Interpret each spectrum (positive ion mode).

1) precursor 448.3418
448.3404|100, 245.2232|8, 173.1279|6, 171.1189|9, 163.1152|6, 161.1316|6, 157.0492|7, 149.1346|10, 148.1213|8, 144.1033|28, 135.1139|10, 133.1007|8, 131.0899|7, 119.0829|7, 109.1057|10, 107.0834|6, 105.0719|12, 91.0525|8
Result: The ion is C27H46NO4+. Retention time: 539 s.

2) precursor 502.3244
502.3256|14 = precursor, 475.2026|7, 459.2490|35, 445.2661|25 = C21H43NaO6P+ (C3H7N lost), 444.2545|22, 443.2524|100 = C21H41NaO6P+ (C3H9N lost), 441.2412|9, 379.2819|6, 340.2890|6, 339.2885|19, 228.9764|7, 210.9677|9, 195.0025|10 = C3H9NaO6P+, 185.0765|6, 184.0716|16, 146.9803|11, 136.9288|7, 104.1072|22 = C5H14NO+
Result: A weak lead: LPC O-16:1, C24H50NO6P, [M+Na]+. A better scan would help confirm this. (p = 0.55). Retention time: 538 s.

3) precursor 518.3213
504.3452|6, 475.2106|4, 459.2482|8 = C21H41NaO7P+ (C3H9N lost), 339.2893|4, 258.1097|3, 184.0739|100, 125.0002|5, 104.1075|19 = C5H14NO+
Result: The ion is C24H50NNaO7P+. (p = 1.00). Retention time: 534 s.

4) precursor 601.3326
343.3082|4, 342.3080|26, 341.3040|100 = C21H41O3+, 335.0737|5 = C9H20O11P+, 261.0347|4, 184.0719|4, 173.0219|4, 155.0100|18 = C3H8O5P+, 98.9845|5 = H4O4P+
Result: Likely the lipid LPI 18:0 (C27H53O12P, [M+H]+). (p = 0.78). Retention time: 553 s.

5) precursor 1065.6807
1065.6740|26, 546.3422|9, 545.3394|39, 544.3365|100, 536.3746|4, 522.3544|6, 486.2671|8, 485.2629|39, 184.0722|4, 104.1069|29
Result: The ion is C52H104N2NaO14P2+. Some main peaks are unassigned, so the spectrum may be mixed. Retention time: 537 s.

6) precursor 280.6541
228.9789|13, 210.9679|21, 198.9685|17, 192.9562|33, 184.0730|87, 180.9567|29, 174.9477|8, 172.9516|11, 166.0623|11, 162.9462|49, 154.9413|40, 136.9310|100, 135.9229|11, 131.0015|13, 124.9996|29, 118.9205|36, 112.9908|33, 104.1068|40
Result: Reads as inorganic or metal-containing ion. (p = 0.80). Retention time: 535 s.

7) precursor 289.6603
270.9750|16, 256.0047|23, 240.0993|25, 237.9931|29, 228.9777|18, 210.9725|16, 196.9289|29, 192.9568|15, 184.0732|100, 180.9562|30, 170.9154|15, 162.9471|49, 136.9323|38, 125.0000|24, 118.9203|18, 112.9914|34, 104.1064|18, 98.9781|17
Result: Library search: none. Formula: undetermined. Retention time: 534 s.

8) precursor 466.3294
423.3157|4, 390.1153|4, 379.7175|5, 328.2906|22, 327.2881|100 = C20H39O3+ (C3H10NO3P lost), 313.2744|5 = C19H37O3+ (C4H12NO3P lost), 297.3025|6, 296.2939|25 = C19H38NO+ (C4H11O5P lost), 235.2431|4 = C17H31+, 173.0198|19 = C3H10O6P+, 155.0096|20 = C3H8O5P+, 142.0264|8 = C2H9NO4P+, 137.1340|4, 123.1194|4, 104.1024|4, 98.9849|22 = H4O4P+, 97.1006|6 = C7H13+, 95.0866|7 = C7H11+
Result: Ion C23H49NO6P+, likely [M+H]+ of C23H48NO6P; structure open. (p = 0.95). Retention time: 540 s.

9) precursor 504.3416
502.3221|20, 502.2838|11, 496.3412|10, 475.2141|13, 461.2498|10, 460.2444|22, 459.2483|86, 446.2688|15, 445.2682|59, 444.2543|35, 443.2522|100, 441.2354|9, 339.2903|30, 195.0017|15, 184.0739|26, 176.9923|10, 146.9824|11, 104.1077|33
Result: Tentative composition C24H52NNaO6P+. A better scan would help confirm this. Some main peaks are unassigned, so the spectrum may be mixed. Retention time: 533 s.

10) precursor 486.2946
478.2357|9, 459.2206|9, 445.2695|12, 444.2576|30, 443.2528|100 = C21H41NaO6P+ (C2H5N lost), 425.2372|22, 363.2765|23, 315.2814|12, 314.2766|22, 313.2724|73 = C19H37O3+ (C4H9NNaO3P lost), 292.2987|13, 189.1602|9, 184.0726|10, 176.9912|27 = C3H7NaO5P+, 155.0120|16, 120.9610|9, 98.9843|9, 95.0937|10
Result: Tentative composition C23H46NNaO6P+. (p = 0.63). Retention time: 547 s.

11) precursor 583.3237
577.3155|5, 522.3552|6, 503.2715|5, 430.3255|5, 422.2730|4, 342.3069|15, 341.3033|40 = C21H41O3+, 317.0612|6, 267.2660|7 = C18H35O+, 184.0737|7, 156.0132|9, 155.0099|100 = C3H8O5P+, 136.9293|5, 123.1149|5, 109.1009|5 = C8H13+, 109.0307|5, 104.1057|5, 98.9838|10 = H4O4P+
Result: Likely the lipid LPI 18:0 (C27H53O12P, [M+H-H2O]+). (p = 0.73). Retention time: 553 s.

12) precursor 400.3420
400.3411|100 = precursor, 342.2692|7, 341.2667|26 = C20H37O4+ (C3H9N lost), 257.2447|4, 240.2414|2, 239.2347|10, 221.2212|1, 184.0696|1, 167.1368|2, 162.1174|2, 154.9402|1, 145.1063|3, 144.1018|16 = C7H14NO2+, 129.0787|2, 123.1196|1, 121.1004|1 = C9H13+, 109.1011|3 = C8H13+, 95.0859|2 = C7H11+
Result: The ion is C23H46NO4+. A better scan would help confirm this. (p = 0.98). Retention time: 550 s.

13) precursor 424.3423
424.3405|100 = precursor, 295.1906|4 = C17H27O4+ (C8H19N lost), 267.1574|3 = C15H23O4+ (C10H23N lost), 263.2381|6 = C18H31O+ (C7H15NO3 lost), 245.2256|3 = C18H29+ (C7H17NO4 lost), 184.0703|4, 177.1637|3 = C13H21+, 175.1472|4 = C13H19+, 161.1302|3, 151.1113|3 = C10H15O+, 149.1329|5 = C11H17+, 146.1060|3, 144.1013|15 = C7H14NO2+, 137.0981|4, 133.0972|10, 121.1003|3 = C9H13+, 119.0847|5 = C9H11+, 107.0840|3
Result: Tentative composition C25H46NO4+. (p = 0.52). Retention time: 537 s.

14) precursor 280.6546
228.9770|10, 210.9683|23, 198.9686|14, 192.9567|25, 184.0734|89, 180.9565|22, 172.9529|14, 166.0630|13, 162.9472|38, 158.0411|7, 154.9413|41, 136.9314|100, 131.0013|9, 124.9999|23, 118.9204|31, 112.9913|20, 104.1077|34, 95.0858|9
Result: Reads as inorganic or metal-containing ion. (p = 0.80). Retention time: 534 s.

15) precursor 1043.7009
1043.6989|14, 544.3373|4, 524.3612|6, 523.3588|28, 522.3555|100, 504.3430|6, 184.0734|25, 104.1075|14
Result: The ion is C52H105N2O14P2+. Some main peaks are unassigned, so the spectrum may be mixed. Retention time: 534 s.

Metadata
Mass spectrometer: maXis
Preparation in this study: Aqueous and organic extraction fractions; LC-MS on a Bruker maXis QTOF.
Run type: pooled QC
Dataset: Mouse dataset
